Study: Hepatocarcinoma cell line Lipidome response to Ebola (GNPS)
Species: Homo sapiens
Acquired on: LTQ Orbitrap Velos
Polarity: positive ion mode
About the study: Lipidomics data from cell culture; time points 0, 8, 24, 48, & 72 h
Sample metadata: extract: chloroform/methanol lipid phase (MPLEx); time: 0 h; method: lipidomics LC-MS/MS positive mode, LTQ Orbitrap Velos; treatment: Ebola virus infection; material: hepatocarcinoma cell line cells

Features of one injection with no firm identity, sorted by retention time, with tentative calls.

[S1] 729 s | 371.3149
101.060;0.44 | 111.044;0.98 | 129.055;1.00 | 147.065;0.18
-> Likely Di(2-ethylhexyl) adipate, CCCCC(CC)COC(=O)CCCCC(=O)OCC(CC)CCCC (C22H42O4, [M+H]+). Class: Fatty Acyls.
Fragment ions: 101.060 C5H9O2+; 111.044 C6H7O2+; 129.055 C6H9O3+; 147.065 C6H11O4+
Structure candidates for C22H42O4 [M+H]+, most likely first: Di(2-ethylhexyl) adipate, CCCCC(CC)COC(=O)CCCCC(=O)OCC(CC)CCCC, p=76%; Dioctyl adipate, CCCCCCCCOC(=O)CCCCC(=O)OCCCCCCCC, p=7%; other, p=17%

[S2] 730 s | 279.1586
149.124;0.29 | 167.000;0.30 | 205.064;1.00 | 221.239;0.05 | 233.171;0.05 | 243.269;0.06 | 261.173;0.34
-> Composition C16H23O4+; not identified further. This scan alone may not settle the call. Much of the strong signal is not assigned to this ion.

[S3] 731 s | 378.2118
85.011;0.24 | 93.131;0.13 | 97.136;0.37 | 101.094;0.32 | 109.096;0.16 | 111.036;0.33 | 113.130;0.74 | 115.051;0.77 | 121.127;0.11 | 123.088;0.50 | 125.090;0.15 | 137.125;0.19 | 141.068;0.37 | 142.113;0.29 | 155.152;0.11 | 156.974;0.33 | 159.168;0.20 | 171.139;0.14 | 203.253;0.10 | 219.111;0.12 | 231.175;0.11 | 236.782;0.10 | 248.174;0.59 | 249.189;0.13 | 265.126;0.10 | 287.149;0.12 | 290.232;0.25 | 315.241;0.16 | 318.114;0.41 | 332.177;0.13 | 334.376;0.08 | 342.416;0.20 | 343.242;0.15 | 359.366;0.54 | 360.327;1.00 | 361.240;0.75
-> Mass differences fit C3H9NO2 to 287.149. By mass alone: 171.139 C10H19O2+, 115.051 C4H7N2O2+.

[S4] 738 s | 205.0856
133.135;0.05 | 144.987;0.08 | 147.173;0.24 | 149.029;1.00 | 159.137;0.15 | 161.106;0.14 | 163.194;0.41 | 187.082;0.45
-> Composition C12H13O3+; not identified further. May be an in-source fragment. Much of the strong signal is not assigned to this ion.

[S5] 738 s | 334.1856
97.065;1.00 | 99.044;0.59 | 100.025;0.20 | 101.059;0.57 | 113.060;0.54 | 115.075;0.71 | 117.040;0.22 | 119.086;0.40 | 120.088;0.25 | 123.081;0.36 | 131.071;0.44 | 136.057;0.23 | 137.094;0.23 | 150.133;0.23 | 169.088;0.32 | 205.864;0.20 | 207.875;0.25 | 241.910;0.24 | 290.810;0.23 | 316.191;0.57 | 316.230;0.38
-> Best ion formula, uncertain: C15H28NO7+. The call may need more than this one scan.
Fragment ions: 97.065 C6H9O+; 99.044 C5H7O2+; 101.059 C5H9O2+; 113.060 C6H9O2+; 115.075 C6H11O2+; 119.086 C9H11+; 123.081 C8H11O+; 131.071 C6H11O3+; 169.088 C12H11N+•

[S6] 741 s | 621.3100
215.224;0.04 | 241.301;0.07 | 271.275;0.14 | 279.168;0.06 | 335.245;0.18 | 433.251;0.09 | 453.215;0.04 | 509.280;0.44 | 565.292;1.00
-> Composition C33H51O7P2+; not identified further. This scan alone may not settle the call. Much of the strong signal is not assigned to this ion.

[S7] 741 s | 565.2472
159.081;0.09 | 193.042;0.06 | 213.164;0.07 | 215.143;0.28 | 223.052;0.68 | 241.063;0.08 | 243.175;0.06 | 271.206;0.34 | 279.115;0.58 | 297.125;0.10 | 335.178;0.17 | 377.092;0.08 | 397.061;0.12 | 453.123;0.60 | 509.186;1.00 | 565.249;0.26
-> Best ion formula, uncertain: C29H43O7P2+.
Fragment ions: 159.081 C11H11O+; 213.164 C16H21+; 215.143 C15H19O+; 223.052 C11H12O3P+; 241.063 C11H14O4P+; 243.175 C17H23O+; 271.206 C19H27O+; 279.115 C15H20O3P+; 297.125 C15H22O4P+; 335.178 C19H28O3P+; 377.092 C15H23O7P2+ loss of C14H20; 397.061 C17H19O7P2+ loss of C12H24; 453.123 C21H27O7P2+ loss of C8H16; 509.186 C25H35O7P2+ loss of C4H8; 565.249 C29H43O7P2+ (precursor)

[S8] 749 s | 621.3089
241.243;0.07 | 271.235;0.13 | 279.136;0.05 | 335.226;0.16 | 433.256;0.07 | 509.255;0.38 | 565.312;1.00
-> Composition C33H51O7P2+; not identified further. This scan alone may not settle the call. Much of the strong signal is not assigned to this ion.

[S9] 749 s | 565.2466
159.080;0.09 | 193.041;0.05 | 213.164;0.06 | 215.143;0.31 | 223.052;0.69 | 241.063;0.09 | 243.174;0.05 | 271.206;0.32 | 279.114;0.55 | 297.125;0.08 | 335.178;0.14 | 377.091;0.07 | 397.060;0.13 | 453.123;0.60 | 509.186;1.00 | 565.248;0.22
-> Best ion formula, uncertain: C29H43O7P2+.
Fragment ions: 159.080 C11H11O+; 213.164 C16H21+; 215.143 C15H19O+; 223.052 C11H12O3P+; 241.063 C11H14O4P+; 243.174 C17H23O+; 271.206 C19H27O+; 279.114 C15H20O3P+; 297.125 C15H22O4P+; 335.178 C19H28O3P+; 377.091 C15H23O7P2+ loss of C14H20; 397.060 C17H19O7P2+ loss of C12H24; 453.123 C21H27O7P2+ loss of C8H16; 509.186 C25H35O7P2+ loss of C4H8; 565.248 C29H43O7P2+ (precursor)

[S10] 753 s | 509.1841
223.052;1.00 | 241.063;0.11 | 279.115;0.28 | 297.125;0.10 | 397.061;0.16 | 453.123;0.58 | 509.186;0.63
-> Reads as metal adduct ion.

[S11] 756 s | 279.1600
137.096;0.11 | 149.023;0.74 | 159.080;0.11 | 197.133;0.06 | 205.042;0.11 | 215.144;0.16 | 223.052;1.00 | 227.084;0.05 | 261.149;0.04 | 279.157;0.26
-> Composition C16H23O4+; not identified further. Class: Benzene and substituted derivatives.
Fragment ions: 137.096 C9H13O+ loss of C7H10O3; 149.023 C8H5O3+ loss of C8H18O; 159.080 C11H11O+ loss of C5H12O3; 197.133 C15H17+ loss of CH6O4; 215.144 C15H19O+ loss of CH2O2 + H2O; 261.149 C16H21O3+ loss of H2O; 279.157 C16H23O4+ (precursor)

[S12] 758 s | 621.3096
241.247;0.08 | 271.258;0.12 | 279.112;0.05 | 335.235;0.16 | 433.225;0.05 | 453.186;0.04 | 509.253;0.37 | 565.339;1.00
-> Composition C33H51O7P2+; not identified further. This scan alone may not settle the call. Much of the strong signal is not assigned to this ion.

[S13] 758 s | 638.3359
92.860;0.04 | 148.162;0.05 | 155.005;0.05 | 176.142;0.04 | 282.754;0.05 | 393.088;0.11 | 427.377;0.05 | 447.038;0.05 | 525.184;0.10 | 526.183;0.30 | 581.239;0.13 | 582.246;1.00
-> Best ion formula, uncertain: C33H54NO7P2+. Another ion of the same compound would help confirm this. Much of the strong signal is not assigned to this ion.

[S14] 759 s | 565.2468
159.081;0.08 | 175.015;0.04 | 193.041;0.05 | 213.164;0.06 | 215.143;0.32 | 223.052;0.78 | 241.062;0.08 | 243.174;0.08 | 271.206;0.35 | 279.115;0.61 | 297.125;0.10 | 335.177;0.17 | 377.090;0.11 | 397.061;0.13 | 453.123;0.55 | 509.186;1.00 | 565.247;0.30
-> Best ion formula, uncertain: C29H43O7P2+.
Fragment ions: 159.081 C11H11O+; 175.015 C6H8O4P+; 213.164 C16H21+; 215.143 C15H19O+; 223.052 C11H12O3P+; 241.062 C11H14O4P+; 243.174 C17H23O+; 271.206 C19H27O+; 279.115 C15H20O3P+; 297.125 C15H22O4P+; 335.177 C19H28O3P+; 377.090 C15H23O7P2+ loss of C14H20; 397.061 C17H19O7P2+ loss of C12H24; 453.123 C21H27O7P2+ loss of C8H16; 509.186 C25H35O7P2+ loss of C4H8; 565.247 C29H43O7P2+ (precursor)

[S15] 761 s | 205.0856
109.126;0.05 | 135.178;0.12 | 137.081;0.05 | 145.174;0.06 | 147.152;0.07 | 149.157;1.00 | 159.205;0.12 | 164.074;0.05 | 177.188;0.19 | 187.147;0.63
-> Best ion formula, uncertain: C12H13O3+. This scan alone may not settle the call. Much of the strong signal is not assigned to this ion.

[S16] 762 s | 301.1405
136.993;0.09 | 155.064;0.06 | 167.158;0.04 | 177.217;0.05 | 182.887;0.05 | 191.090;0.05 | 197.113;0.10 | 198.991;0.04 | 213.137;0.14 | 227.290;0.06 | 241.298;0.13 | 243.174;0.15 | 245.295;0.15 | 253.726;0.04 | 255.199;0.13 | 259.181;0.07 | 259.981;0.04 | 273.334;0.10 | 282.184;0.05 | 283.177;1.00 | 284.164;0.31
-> Composition C16H22NaO4+; not identified further. Another ion of the same compound would help confirm this. Much of the strong signal is not assigned to this ion.
